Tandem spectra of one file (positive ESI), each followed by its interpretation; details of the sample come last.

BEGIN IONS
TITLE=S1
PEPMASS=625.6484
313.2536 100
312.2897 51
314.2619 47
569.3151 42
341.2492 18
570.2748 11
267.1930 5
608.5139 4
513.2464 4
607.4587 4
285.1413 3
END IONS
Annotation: Tentative composition C40H83N2O2+. The selected precursor is its M+2 isotope peak. RT 36.3 min.

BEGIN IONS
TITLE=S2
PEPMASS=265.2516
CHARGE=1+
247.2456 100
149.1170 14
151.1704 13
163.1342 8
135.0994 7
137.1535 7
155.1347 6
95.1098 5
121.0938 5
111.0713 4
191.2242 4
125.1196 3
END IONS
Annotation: Composition C18H33O+; not identified further. This scan alone may not settle the call. Some main peaks are unassigned, so the spectrum may be mixed. RT 36.9 min.

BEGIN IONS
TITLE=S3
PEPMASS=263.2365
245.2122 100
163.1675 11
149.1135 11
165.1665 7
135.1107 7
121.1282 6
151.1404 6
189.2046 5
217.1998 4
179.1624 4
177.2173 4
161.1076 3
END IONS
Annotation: Composition C18H31O+; not identified further. This scan alone may not settle the call. Some main peaks are unassigned, so the spectrum may be mixed. RT 37.5 min.

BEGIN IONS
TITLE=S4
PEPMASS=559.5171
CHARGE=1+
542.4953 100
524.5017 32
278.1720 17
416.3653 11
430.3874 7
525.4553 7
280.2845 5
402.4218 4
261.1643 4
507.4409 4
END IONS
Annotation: Tentative composition C36H67N2O2+. This scan alone may not settle the call. RT 37.7 min.

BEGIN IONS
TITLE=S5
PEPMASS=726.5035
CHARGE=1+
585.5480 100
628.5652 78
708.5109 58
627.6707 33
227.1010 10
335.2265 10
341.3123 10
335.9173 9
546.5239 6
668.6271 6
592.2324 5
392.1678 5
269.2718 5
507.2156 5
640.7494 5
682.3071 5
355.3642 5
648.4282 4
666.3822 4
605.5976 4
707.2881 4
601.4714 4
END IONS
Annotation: Composition C40H73NO8P+; not identified further. This scan alone may not settle the call. Some main peaks are unassigned, so the spectrum may be mixed. RT 39.3 min.

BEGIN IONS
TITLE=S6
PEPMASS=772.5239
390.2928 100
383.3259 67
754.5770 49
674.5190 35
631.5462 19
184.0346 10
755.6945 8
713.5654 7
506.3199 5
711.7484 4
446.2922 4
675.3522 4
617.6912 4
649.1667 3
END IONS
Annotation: Tentative composition C45H75NO7P+. This scan alone may not settle the call. RT 40.1 min.

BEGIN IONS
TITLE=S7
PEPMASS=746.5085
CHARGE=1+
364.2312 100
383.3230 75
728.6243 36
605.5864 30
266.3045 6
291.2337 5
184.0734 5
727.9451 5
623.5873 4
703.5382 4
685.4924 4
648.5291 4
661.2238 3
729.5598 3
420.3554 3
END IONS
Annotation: Tentative composition C43H73NO7P+. RT 40.1 min.

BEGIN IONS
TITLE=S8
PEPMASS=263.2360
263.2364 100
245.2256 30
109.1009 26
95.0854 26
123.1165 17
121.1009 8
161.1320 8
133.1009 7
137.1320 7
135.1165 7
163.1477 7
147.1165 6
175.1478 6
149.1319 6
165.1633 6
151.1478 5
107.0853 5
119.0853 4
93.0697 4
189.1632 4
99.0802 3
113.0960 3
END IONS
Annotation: Composition C18H31O+; not identified further. Class: Fatty Acyls. (p = 1.00). RT 40.2 min.
Fragment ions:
  93.0697 C7H9+
  95.0854 C7H11+
  99.0802 C6H11O+
  107.0853 C8H11+
  109.1009 C8H13+
  113.0960 C7H13O+
  119.0853 C9H11+
  121.1009 C9H13+
  123.1165 C9H15+
  133.1009 C10H13+
  135.1165 C10H15+
  137.1320 C10H17+
  147.1165 C11H15+
  149.1319 C11H17+
  151.1478 C11H19+
  161.1320 C12H17+
  163.1477 C12H19+
  165.1633 C12H21+ loss of C6H10O
  175.1478 C13H19+ loss of C5H12O
  189.1632 C14H21+ loss of C4H10O
  245.2256 C18H29+ loss of H2O
  263.2364 C18H31O+ precursor

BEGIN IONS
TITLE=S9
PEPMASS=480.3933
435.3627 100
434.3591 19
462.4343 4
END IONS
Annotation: Candidate ion formulas, none certain: C31H50N3O+ (score 0.18, explains 50%). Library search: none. RT 40.7 min.

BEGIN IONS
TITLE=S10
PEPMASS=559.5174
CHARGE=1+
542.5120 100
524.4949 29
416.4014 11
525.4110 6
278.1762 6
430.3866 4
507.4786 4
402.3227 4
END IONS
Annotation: Tentative composition C36H67N2O2+. This scan alone may not settle the call. RT 40.7 min.

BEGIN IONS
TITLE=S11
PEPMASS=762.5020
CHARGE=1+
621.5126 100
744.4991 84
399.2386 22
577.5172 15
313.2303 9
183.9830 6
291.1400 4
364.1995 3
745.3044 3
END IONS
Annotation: Composition C43H73NO8P+; not identified further. Class: Glycerophospholipids. This scan alone may not settle the call. (p = 0.94). RT 40.8 min.
Fragment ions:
  577.5172 C37H69O4+

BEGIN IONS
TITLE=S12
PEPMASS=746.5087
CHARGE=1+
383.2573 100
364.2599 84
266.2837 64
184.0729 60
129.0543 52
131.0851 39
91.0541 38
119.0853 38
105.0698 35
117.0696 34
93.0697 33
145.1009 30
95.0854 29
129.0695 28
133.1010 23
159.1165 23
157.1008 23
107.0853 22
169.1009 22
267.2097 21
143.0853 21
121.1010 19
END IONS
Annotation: Tentative composition C43H73NO7P+. (p = 0.68). RT 41.3 min.
Fragment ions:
  91.0541 C7H7+
  93.0697 C7H9+
  95.0854 C7H11+
  105.0698 C8H9+
  107.0853 C8H11+
  117.0696 C9H9+
  119.0853 C9H11+
  121.1010 C9H13+
  129.0543 C6H9O3+
  129.0695 C10H9+
  131.0851 C10H11+
  133.1010 C10H13+
  143.0853 C11H11+
  145.1009 C11H13+
  157.1008 C12H13+
  159.1165 C12H15+
  169.1009 C13H13+
  184.0729 C5H15NO4P+
  266.2837 C18H36N+
  267.2097 C20H27+
  364.2599 C18H39NO4P+
  383.2573 C25H35O3+

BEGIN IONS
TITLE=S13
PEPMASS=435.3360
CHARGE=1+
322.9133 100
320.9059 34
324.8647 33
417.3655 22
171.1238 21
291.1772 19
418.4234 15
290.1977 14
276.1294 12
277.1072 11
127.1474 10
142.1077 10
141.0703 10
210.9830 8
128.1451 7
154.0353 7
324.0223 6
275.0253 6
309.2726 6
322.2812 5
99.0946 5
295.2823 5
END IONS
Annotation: Fragments with one fitting formula: 142.1077 C5H12N5+, 141.0703 C11H9+, 127.1474 C9H19+. No confident formula. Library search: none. RT 41.4 min.

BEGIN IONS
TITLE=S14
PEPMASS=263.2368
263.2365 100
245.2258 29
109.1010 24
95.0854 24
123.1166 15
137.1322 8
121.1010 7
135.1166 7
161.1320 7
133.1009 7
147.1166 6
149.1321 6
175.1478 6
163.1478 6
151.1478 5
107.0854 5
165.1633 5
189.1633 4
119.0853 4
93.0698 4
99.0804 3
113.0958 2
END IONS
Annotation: Composition C18H31O+; not identified further. Class: Fatty Acyls. (p = 1.00). RT 41.5 min.
Fragment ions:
  93.0698 C7H9+
  95.0854 C7H11+
  99.0804 C6H11O+
  107.0854 C8H11+
  109.1010 C8H13+
  113.0958 C7H13O+
  119.0853 C9H11+
  121.1010 C9H13+
  123.1166 C9H15+
  133.1009 C10H13+
  135.1166 C10H15+
  137.1322 C10H17+
  147.1166 C11H15+
  149.1321 C11H17+
  151.1478 C11H19+
  161.1320 C12H17+
  163.1478 C12H19+
  165.1633 C12H21+ loss of C6H10O
  175.1478 C13H19+ loss of C5H12O
  189.1633 C14H21+ loss of C4H10O
  245.2258 C18H29+ loss of H2O
  263.2365 C18H31O+ precursor

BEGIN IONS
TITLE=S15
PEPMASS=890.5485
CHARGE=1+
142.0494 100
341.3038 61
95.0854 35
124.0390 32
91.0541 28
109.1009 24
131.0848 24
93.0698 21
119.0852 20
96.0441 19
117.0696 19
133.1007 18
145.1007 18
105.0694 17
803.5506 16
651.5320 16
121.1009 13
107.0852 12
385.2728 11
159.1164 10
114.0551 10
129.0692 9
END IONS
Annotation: Fragments with one fitting formula: 159.1164 C12H15+, 145.1007 C11H13+, 142.0494 C6H8NO3+, 133.1007 C10H13+, 131.0848 C10H11+, 129.0692 C10H9+, 121.1009 C9H13+, 119.0852 C9H11+, 117.0696 C9H9+, 114.0551 C5H8NO2+, 109.1009 C8H13+, 107.0852 C8H11+, 105.0694 C8H9+, 95.0854 C7H11+, 93.0698 C7H9+, 91.0541 C7H7+. Possible markers: 91.0541 (benzyl or tropylium). No confident formula. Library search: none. RT 42.3 min.

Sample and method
Organism or sample type: Mus musculus
Instrument: LTQ Orbitrap Velos
Run details: strain: C57BL/6J; method: LC-MS/MS lipidomics, positive mode, C18 150 mm; material: brain cortex; treatment: West Nile virus E218A mutant; time: 1 days; extract: MPLEx chloroform/methanol, lipid phase
Dataset: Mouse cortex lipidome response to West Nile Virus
Keywords: omics, lipidomics, WNV
Repository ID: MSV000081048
